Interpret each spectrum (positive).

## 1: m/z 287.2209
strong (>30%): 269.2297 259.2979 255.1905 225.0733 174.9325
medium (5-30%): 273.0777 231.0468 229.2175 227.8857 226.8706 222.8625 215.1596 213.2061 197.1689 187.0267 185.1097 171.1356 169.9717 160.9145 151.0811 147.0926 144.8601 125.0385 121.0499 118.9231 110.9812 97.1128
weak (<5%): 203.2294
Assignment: Tentative composition C16H31O4+. A better scan would help confirm this. Much of the strong signal is not assigned to this ion. The spectrum may be mixed. Retention 76.7 min. Collision energy 35.

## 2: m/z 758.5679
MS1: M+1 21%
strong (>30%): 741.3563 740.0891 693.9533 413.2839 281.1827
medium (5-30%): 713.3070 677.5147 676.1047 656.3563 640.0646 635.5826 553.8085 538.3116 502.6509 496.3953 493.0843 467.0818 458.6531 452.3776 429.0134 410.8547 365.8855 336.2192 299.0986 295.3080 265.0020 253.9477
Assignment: Tentative composition C42H81NO8P+. Much of the strong signal is not assigned to this ion. Retention 75.8 min. Collision energy 35.

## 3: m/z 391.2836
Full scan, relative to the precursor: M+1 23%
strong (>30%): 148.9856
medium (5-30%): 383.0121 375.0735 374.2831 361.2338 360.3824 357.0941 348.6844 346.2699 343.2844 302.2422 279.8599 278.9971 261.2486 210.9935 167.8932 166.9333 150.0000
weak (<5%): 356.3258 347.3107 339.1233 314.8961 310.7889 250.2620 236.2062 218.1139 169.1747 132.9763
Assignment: Tentative formulas, best first: C19H40ClN4O2+ 0.63. If right, neutral C19H39ClN4O2, [M+H]+. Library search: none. Retention 74.8 min. Collision energy 35.

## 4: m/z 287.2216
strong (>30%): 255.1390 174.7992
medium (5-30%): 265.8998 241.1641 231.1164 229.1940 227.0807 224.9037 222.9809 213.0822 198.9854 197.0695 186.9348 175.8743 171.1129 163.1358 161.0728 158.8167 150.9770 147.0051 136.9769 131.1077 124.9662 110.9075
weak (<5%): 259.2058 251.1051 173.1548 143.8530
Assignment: Tentative composition C16H31O4+. A better scan would help confirm this. Much of the strong signal is not assigned to this ion. Retention 75.9 min. Collision energy 35.

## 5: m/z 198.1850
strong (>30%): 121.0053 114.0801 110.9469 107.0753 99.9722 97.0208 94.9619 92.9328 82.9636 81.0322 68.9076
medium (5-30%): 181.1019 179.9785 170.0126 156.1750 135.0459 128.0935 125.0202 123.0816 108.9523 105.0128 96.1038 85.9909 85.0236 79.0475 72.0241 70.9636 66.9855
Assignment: Tentative composition C12H24NO+. Much of the strong signal is not assigned to this ion. Retention 76.7 min. Collision energy 35.

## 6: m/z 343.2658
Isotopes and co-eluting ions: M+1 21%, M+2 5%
strong (>30%): 325.2571 [C20H37OS+ (H2O lost)]
weak (<5%): 307.3006 247.2195
Assignment: Tentative composition C20H39O2S+. Retention 74.8 min. Collision energy 35.

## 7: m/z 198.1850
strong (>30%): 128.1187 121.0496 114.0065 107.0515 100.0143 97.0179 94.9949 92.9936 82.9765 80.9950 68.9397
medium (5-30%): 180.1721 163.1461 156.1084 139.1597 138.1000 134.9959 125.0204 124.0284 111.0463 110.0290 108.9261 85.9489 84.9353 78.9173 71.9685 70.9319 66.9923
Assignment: Tentative composition C12H24NO+. Much of the strong signal is not assigned to this ion. Retention 75.7 min. Collision energy 35.

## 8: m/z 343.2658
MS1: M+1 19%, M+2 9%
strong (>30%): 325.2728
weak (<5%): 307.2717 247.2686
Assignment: Tentative composition C20H39O2S+. A better scan would help confirm this. Much of the strong signal is not assigned to this ion. Retention 74.9 min. Collision energy 35.

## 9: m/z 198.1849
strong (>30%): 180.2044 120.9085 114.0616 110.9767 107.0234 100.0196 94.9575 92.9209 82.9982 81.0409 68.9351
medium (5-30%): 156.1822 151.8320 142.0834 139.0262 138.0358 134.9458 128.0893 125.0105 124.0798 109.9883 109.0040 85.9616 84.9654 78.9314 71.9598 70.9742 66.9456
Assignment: Tentative composition C12H24NO+. Much of the strong signal is not assigned to this ion. The spectrum may be mixed. Retention 75.3 min. Collision energy 35.

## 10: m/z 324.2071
strong (>30%): 268.1700 [C18H22NO+ (C2H4N2 lost)]
weak (<5%): 306.1241 212.0604
Assignment: Tentative composition C20H26N3O+. Retention 75.4 min. Collision energy 35.

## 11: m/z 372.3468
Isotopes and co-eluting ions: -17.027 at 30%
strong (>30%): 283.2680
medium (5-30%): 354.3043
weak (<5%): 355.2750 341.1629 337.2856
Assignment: Tentative composition C22H46NO3+. Much of the strong signal is not assigned to this ion. Retention 76.8 min. Collision energy 35.

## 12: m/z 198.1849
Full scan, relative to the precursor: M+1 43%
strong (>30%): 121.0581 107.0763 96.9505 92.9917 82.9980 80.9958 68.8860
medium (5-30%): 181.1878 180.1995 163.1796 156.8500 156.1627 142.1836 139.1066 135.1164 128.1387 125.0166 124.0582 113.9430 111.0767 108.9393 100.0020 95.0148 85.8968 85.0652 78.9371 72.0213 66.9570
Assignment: No confident formula. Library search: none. Retention 75.3 min. Collision energy 35.

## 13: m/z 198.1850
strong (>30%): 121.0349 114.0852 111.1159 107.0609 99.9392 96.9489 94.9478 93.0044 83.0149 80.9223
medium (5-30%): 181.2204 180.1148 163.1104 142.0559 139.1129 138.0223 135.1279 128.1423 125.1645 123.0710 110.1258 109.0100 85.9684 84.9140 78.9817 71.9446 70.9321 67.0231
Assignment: Tentative composition C12H24NO+. Much of the strong signal is not assigned to this ion. Retention 75.7 min. Collision energy 35.

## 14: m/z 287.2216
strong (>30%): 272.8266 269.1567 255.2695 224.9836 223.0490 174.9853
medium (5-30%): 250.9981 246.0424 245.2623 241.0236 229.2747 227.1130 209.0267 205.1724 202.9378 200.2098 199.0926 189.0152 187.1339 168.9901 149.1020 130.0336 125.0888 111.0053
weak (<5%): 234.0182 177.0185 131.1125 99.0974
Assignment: Tentative composition C16H31O4+. Much of the strong signal is not assigned to this ion. Retention 77.0 min. Collision energy 35.

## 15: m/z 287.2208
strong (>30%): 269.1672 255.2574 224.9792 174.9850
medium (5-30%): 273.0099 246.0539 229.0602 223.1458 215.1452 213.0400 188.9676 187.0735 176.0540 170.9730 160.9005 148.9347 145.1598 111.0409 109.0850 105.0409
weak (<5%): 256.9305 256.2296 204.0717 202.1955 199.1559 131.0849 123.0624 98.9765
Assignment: Tentative composition C16H31O4+. A better scan would help confirm this. Much of the strong signal is not assigned to this ion. Retention 75.6 min. Collision energy 35.

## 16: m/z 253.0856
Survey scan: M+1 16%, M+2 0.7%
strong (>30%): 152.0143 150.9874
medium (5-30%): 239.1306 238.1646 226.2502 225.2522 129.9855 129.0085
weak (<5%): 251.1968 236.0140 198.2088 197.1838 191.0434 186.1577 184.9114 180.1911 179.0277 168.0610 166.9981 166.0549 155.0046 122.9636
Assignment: Tentative composition C16H13O3+. A better scan would help confirm this. Retention 74.5 min. Collision energy 35.

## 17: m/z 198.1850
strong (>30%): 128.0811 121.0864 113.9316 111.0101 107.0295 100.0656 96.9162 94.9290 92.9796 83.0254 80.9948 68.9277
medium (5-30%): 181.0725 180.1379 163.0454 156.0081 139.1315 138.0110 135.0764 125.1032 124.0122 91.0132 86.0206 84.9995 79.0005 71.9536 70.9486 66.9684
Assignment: Tentative composition C12H24NO+. Much of the strong signal is not assigned to this ion. Retention 74.7 min. Collision energy 35.

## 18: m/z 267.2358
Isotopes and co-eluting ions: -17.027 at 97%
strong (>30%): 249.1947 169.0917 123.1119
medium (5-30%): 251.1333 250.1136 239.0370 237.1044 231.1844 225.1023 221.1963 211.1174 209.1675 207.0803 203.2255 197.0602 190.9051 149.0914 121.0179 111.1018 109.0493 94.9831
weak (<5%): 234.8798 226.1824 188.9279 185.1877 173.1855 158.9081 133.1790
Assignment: No confident formula. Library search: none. Retention 75.2 min. Collision energy 35.

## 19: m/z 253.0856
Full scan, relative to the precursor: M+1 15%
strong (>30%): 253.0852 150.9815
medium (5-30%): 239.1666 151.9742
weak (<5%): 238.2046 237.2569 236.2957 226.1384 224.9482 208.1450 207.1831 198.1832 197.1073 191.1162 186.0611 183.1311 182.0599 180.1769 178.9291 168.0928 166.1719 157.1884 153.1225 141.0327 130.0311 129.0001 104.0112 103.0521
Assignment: Tentative composition C16H13O3+. A better scan would help confirm this. Retention 74.5 min. Collision energy 35.

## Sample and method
Acquired on: LTQ-FT (Thermo Fisher Scientific)
Run details: blank injection
Project: LC-MS analysis of parsley
